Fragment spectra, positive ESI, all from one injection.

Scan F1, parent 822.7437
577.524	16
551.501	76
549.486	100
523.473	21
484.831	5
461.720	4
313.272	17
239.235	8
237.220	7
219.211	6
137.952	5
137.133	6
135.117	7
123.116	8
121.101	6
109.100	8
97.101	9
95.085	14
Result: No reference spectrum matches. No formula scored well. By mass alone: 137.133 C10H17+, 135.117 C10H15+, 123.116 C9H15+, 121.101 C9H13+, 109.100 C8H13+, 97.101 C7H13+, 95.085 C7H11+. Elutes at 71.1 min.

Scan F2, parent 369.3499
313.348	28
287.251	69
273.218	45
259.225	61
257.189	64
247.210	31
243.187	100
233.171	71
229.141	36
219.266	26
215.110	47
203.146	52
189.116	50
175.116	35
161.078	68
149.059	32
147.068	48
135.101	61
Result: Ion formula C27H45+; adduct and structure open. A better scan would help confirm this. Some main peaks are unassigned, so the spectrum may be mixed. Elutes at 71.2 min.

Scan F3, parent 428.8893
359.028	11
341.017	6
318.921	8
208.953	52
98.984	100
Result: [M+H]+ of C9H15Cl6O4P; probably Tris(1,3-dichloro-2-propyl) phosphate, O=P(OC(CCl)CCl)(OC(CCl)CCl)OC(CCl)CCl or a near isomer. Likely class: Organic phosphoric acids and derivatives. Elutes at 71.2 min.
Chance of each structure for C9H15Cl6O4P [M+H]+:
  Tris(1,3-dichloro-2-propyl) phosphate, O=P(OC(CCl)CCl)(OC(CCl)CCl)OC(CCl)CCl: 0.40
  not listed: 0.60
Peak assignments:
  208.953: C3H8Cl2O4P+

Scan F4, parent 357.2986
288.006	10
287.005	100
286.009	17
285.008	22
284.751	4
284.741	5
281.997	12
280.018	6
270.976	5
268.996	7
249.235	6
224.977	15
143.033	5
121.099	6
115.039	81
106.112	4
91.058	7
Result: Ion C21H41O4+, likely [M+H]+ of C21H40O4; structure open. Some main peaks are unassigned, so the spectrum may be mixed. Elutes at 71.3 min.

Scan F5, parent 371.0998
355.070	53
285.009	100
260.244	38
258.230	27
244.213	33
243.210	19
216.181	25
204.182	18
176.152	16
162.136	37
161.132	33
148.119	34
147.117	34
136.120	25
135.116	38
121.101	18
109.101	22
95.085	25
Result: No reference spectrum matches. No formula scored well. By mass alone: 161.132 C12H17+, 147.117 C11H15+, 135.116 C10H15+, 121.101 C9H13+, 109.101 C8H13+, 95.085 C7H11+. Elutes at 71.3 min.

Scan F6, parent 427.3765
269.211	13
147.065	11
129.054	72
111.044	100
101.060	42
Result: Ion C26H51O4+, likely [M+H]+ of C26H50O4; structure open. Likely class: Fatty Acyls. Elutes at 71.5 min.
Chance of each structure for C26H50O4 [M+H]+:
  bis(8-methylnonyl) hexanedioate, CC(C)CCCCCCCOC(=O)CCCCC(=O)OCCCCCCCC(C)C: 0.21
  didecyl hexanedioate, CCCCCCCCCCOC(=O)CCCCC(=O)OCCCCCCCCCC: 0.08
  bis(5-methyl-2-propan-2-ylhexyl) hexanedioate, CC(C)CCC(COC(=O)CCCCC(=O)OCC(CCC(C)C)C(C)C)C(C)C: 0.03
  not listed: 0.68
Peak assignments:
  269.211: C16H29O3+
  147.065: C6H11O4+
  129.054: C6H9O3+
  111.044: C6H7O2+
  101.060: C5H9O2+

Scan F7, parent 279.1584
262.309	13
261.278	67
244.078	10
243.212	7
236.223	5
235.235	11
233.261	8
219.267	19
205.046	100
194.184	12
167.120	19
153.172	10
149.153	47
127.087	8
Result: Ion formula C16H23O4+; adduct and structure open. A better scan would help confirm this. Some main peaks are unassigned, so the spectrum may be mixed. Elutes at 71.6 min.

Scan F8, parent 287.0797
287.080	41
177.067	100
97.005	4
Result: Tentative composition C9H21O6P2+. Elutes at 71.7 min.
Chance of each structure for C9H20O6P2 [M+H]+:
  CCC1(COP(C)(=O)OC)COP(C)(=O)OC1: 0.29
  not listed: 0.71
Peak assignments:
  287.080: precursor
  177.067: C7H14O3P+
  97.005: CH6O3P+

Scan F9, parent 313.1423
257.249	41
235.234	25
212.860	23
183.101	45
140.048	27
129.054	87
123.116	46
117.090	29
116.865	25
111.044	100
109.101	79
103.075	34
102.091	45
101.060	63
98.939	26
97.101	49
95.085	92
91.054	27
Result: Tentative composition C19H21O4+. Elutes at 71.8 min.
Chance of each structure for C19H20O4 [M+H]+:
  3,9-diphenyl-2,4,8,10-tetraoxaspiro[5.5]undecane, c1ccc(C2OCC3(CO2)COC(c2ccccc2)OC3)cc1: 0.19
  not listed: 0.81
Peak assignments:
  183.101: C10H15O3+
  129.054: C6H9O3+
  123.116: C9H15+
  117.090: C6H13O2+
  111.044: C6H7O2+
  109.101: C8H13+
  103.075: C5H11O2+
  101.060: C5H9O2+
  97.101: C7H13+
  95.085: C7H11+
  91.054: C7H7+

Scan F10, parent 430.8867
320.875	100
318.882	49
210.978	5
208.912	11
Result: Reads as inorganic or metal-containing ion. A better scan would help confirm this. Elutes at 72.1 min.

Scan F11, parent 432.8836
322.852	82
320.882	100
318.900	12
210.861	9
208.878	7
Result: Reads as inorganic or metal-containing ion. A better scan would help confirm this. Elutes at 72.1 min.

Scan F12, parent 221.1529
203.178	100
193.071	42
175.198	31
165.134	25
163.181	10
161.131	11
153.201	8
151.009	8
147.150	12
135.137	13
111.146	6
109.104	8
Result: Ion formula C14H21O2+; adduct and structure open. A better scan would help confirm this. Some main peaks are unassigned, so the spectrum may be mixed. Elutes at 72.1 min.

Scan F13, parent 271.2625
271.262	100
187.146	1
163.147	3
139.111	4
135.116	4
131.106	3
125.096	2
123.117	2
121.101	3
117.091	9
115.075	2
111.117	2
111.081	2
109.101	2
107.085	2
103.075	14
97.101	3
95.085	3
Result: Ion C17H35O2+, likely [M+H]+ of C17H34O2; structure open. Likely class: Fatty Acyls. Elutes at 72.1 min.
Chance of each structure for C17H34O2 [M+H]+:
  Methyl hexadecanoate, CCCCCCCCCCCCCCCC(=O)OC: 0.30
  methyl 9,13-dimethyltetradecanoate, COC(=O)CCCCCCCC(C)CCCC(C)C: 0.04
  not listed: 0.66
Peak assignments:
  271.262: precursor
  139.111: C9H15O+
  135.116: C10H15+
  131.106: C7H15O2+
  125.096: C8H13O+
  123.117: C9H15+
  121.101: C9H13+
  117.091: C6H13O2+
  115.075: C6H11O2+
  111.117: C8H15+
  111.081: C7H11O+
  109.101: C8H13+
  107.085: C8H11+
  103.075: C5H11O2+
  97.101: C7H13+
  95.085: C7H11+

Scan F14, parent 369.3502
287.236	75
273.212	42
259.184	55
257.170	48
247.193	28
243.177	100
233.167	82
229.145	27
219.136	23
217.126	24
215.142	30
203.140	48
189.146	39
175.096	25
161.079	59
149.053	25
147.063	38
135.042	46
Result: Ion formula C27H45+; adduct and structure open. A better scan would help confirm this. Some main peaks are unassigned, so the spectrum may be mixed. Elutes at 72.2 min.

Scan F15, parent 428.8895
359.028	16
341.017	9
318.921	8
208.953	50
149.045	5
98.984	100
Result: [M+H]+ of C9H15Cl6O4P; probably Tris(1,3-dichloro-2-propyl) phosphate, O=P(OC(CCl)CCl)(OC(CCl)CCl)OC(CCl)CCl or a near isomer. Likely class: Organic phosphoric acids and derivatives. Elutes at 72.2 min.
Chance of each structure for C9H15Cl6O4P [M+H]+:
  Tris(1,3-dichloro-2-propyl) phosphate, O=P(OC(CCl)CCl)(OC(CCl)CCl)OC(CCl)CCl: 0.40
  not listed: 0.60
Peak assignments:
  208.953: C3H8Cl2O4P+

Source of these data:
Organism: Mus musculus
MS platform: LTQ Orbitrap Velos
Study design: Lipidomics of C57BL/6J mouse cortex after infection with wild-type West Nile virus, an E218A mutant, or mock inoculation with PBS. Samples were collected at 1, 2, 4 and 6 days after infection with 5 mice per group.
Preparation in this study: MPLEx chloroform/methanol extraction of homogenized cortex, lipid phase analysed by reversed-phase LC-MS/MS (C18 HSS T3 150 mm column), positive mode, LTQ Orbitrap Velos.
Material: brain cortex
Time: 4 days
Extract: MPLEx chloroform/methanol, lipid phase
Strain: C57BL/6J
Treatment: mock (PBS)
Method: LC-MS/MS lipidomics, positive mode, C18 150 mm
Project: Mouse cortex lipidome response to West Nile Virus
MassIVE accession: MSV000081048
